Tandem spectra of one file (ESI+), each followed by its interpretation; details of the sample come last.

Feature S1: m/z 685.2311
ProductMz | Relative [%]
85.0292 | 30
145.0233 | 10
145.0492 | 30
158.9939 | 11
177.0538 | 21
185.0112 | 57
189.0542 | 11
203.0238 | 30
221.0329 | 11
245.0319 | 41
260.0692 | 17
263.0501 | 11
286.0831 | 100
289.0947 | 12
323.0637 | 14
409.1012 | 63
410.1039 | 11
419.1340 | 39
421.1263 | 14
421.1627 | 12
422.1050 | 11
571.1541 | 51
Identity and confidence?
Low-mass fragments fit 85.0292 C4H5O2+. Eluted at 0.6 min.

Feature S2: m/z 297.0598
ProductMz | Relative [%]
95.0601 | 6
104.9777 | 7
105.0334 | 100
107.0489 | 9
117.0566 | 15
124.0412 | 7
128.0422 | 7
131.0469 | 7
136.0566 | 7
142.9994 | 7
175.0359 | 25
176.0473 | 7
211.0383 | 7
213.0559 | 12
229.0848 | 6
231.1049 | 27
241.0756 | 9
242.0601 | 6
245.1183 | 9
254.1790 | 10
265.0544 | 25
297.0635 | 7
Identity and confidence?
Tentative composition C13H13O8+. This scan alone may not settle the call. Eluted at 0.6 min.

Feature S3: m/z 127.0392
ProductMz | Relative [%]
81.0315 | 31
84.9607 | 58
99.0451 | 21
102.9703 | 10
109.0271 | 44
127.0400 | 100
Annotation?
Composition C6H7O3+; not identified further. This scan alone may not settle the call. Eluted at 0.7 min.

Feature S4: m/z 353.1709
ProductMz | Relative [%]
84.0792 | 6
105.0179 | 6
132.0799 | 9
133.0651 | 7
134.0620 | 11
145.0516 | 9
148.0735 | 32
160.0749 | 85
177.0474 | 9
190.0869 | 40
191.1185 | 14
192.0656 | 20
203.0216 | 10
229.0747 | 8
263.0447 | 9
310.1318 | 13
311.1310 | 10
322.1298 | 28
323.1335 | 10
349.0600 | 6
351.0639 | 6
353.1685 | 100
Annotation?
Formula candidates: C17H25N2O6+ (56% of fragment height). Losses from the precursor: C6H10O5 to 191.1185. Low-mass fragments fit 105.0179 C3H5O4+. Eluted at 0.7 min.

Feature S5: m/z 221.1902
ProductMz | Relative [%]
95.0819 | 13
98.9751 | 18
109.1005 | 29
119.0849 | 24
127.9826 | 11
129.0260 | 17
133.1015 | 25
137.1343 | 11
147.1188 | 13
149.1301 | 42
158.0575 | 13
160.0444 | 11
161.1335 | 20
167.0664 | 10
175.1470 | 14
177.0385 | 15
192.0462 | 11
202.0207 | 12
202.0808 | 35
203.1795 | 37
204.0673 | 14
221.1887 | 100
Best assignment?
Composition C15H25O+; not identified further. Eluted at 0.7 min.

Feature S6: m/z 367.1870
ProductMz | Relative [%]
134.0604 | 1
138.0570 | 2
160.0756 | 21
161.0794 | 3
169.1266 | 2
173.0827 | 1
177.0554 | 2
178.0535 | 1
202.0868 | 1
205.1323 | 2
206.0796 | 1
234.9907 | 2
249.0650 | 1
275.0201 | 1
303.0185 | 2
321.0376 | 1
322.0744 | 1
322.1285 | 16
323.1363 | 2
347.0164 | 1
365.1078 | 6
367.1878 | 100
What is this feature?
Tentative composition C18H27N2O6+. Eluted at 0.7 min.
Chance of each structure for C18H26N2O6 [M+H]+: CN(C)CCc1c[nH]c2ccc(OC3OC(CO)C(O)C(O)C3O)cc12 (0.19); COc1ccc2c(c1)c(CN(C)C)cn2C1OC(CO)C(O)C(O)C1O (in silico) (0.05); CN(C)CCc1cn(C2OC(CO)C(O)C(O)C2O)c2cccc(O)c12 (in silico) (0.03); none of these (0.73)
Annotated peaks: m/z 367.1878 precursor; m/z 323.1363 C16H21NO6+•; m/z 322.1285 C16H20NO6+ (loss of C2H7N); m/z 202.0868 C12H12NO2+; m/z 177.0554 C10H9O3+; m/z 160.0756 C10H10NO+; m/z 134.0604 C8H8NO+

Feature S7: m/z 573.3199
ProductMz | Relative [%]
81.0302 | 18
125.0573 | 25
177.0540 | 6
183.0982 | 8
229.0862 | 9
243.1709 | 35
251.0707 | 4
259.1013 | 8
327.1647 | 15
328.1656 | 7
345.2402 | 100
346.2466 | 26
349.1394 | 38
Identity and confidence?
Tentative composition C34H46NaO6+. Eluted at 0.7 min.
Annotated peaks: m/z 349.1394 C20H22NaO4+; m/z 345.2402 C20H34NaO3+; m/z 251.0707 C16H11O3+; m/z 243.1709 C15H24NaO+; m/z 229.0862 C14H13O3+; m/z 183.0982 C8H16NaO3+; m/z 177.0540 C10H9O3+; m/z 125.0573 C5H10NaO2+; m/z 81.0302 C3H6NaO+

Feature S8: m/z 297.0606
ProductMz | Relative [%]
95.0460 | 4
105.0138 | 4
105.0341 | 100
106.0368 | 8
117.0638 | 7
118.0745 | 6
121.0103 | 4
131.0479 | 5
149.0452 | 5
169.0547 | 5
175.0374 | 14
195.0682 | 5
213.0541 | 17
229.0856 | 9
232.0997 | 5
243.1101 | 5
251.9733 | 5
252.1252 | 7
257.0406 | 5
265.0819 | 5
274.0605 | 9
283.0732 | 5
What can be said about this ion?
Tentative composition C13H13O8+. Eluted at 0.7 min.
Annotated peaks: m/z 149.0452 C5H9O5+; m/z 105.0341 C7H5O+

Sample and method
Species: Citrus sinensis
MS platform: maXis 4G
Preparation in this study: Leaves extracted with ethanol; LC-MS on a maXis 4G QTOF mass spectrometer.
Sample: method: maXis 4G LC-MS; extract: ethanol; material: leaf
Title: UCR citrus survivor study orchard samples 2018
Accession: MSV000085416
